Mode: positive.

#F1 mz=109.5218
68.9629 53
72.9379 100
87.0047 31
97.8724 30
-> Likely inorganic or metal-containing ion. Confidence 0.80. Eluted at 542 s.

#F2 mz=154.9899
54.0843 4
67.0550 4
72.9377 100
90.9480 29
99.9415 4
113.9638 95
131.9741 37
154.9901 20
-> Likely inorganic or metal-containing ion. Confidence 0.80. Eluted at 543 s.

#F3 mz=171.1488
55.0550 23 C4H7+ (C5H12N2O lost)
72.0450 98 C3H6NO+ (C6H13N lost)
78.9976 15
83.0860 23 C6H11+ (C3H8N2O lost)
84.0448 8 C4H6NO+ (C5H13N lost)
89.0713 100 C3H9N2O+ (C6H10 lost)
97.0079 72
120.0236 35
130.0078 49
130.0498 8
130.9660 9
148.0182 47
148.9766 14
171.1489 96 precursor
-> Ion C9H19N2O+, likely [M+H]+ of C9H18N2O; structure open. Confidence 0.79. Eluted at 543 s.
Structure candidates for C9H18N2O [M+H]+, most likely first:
  3-Cyclohexyl-1,1-dimethylurea, CN(C)C(=O)NC1CCCCC1: 43%
  other: 57%

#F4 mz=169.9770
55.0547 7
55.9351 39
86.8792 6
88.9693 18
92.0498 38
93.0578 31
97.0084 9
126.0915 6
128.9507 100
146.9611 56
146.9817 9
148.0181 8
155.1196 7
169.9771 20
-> Likely inorganic or metal-containing ion. Confidence 0.80. Eluted at 543 s.

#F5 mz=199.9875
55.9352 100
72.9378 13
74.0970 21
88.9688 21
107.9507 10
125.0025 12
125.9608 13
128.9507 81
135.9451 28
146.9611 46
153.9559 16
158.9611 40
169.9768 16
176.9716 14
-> Likely inorganic or metal-containing ion. Confidence 0.80. Eluted at 544 s.

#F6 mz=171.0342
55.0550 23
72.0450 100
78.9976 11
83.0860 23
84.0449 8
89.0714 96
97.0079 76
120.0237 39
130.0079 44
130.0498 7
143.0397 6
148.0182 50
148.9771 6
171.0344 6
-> Unassigned. Eluted at 544 s.

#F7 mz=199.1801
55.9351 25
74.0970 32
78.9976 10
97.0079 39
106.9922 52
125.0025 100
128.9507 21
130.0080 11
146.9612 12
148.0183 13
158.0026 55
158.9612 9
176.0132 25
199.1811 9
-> Tentative composition C11H23N2O+. Much of the strong signal is not assigned to this ion. Eluted at 544 s.

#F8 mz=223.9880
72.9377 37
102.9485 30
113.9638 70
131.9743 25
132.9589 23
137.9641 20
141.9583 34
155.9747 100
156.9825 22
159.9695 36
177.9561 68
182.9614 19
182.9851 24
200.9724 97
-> Likely inorganic or metal-containing ion. Confidence 0.80. Eluted at 546 s.

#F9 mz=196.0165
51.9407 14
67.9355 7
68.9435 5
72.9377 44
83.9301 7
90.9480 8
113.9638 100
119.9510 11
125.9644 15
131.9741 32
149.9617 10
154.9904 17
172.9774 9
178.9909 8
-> Likely inorganic or metal-containing ion. Confidence 0.80. Eluted at 547 s.

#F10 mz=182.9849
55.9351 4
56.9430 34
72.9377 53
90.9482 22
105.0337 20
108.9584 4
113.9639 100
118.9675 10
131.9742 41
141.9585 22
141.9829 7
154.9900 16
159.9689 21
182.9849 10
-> Likely inorganic or metal-containing ion. Confidence 0.80. Eluted at 547 s.

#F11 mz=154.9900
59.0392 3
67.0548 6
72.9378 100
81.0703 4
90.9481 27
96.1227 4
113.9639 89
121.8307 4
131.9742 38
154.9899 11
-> Likely inorganic or metal-containing ion. Confidence 0.80. Eluted at 548 s.

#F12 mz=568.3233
58.0659 39 C3H8N+
59.0737 38
60.0814 20 C3H10N+
71.0733 5
86.0969 51 C5H12N+
104.1073 79 C5H14NO+
124.9999 19 C2H6O4P+
184.0732 100 C5H15NO4P+
222.0891 6 C8H17NO4P+
256.0934 9
299.1122 7 C14H19O7+
312.1204 7 C11H23NO7P+
415.1956 20
568.3237 38 precursor
-> Tentatively the lipid PC 18:1;O2 (C26H50NO10P, [M+H]+). Confidence 0.66. Eluted at 549 s.

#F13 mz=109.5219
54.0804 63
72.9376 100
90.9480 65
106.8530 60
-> Likely inorganic or metal-containing ion. Confidence 0.65. Eluted at 549 s.

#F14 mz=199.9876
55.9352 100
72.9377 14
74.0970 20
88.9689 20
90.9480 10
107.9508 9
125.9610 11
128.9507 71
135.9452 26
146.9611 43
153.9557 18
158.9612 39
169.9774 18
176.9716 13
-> Likely inorganic or metal-containing ion. Confidence 0.80. Eluted at 549 s.

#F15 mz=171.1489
55.0550 21 C4H7+ (C5H12N2O lost)
72.0450 100 C3H6NO+ (C6H13N lost)
78.9976 11
83.0860 19 C6H11+ (C3H8N2O lost)
84.0450 12 C4H6NO+ (C5H13N lost)
89.0714 90 C3H9N2O+ (C6H10 lost)
97.0080 70
120.0236 29
130.0079 40
130.9663 8
143.0397 5
148.0182 51
148.9768 9
171.1489 93 precursor
-> Ion C9H19N2O+, likely [M+H]+ of C9H18N2O; structure open. Confidence 0.79. Eluted at 549 s.
Structure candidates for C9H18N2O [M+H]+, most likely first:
  3-Cyclohexyl-1,1-dimethylurea, CN(C)C(=O)NC1CCCCC1: 43%
  other: 57%

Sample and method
Sample origin: Mus musculus
Instrument: Q Exactive
Preparation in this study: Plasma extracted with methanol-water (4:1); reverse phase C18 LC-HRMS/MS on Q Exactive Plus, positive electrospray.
Health: healthy
Method: C18 positive, Q Exactive Plus
Strain: C57Bl/6j
Extract: methanol-water (4:1)
Material: blood plasma
Treatment: antibiotics
Data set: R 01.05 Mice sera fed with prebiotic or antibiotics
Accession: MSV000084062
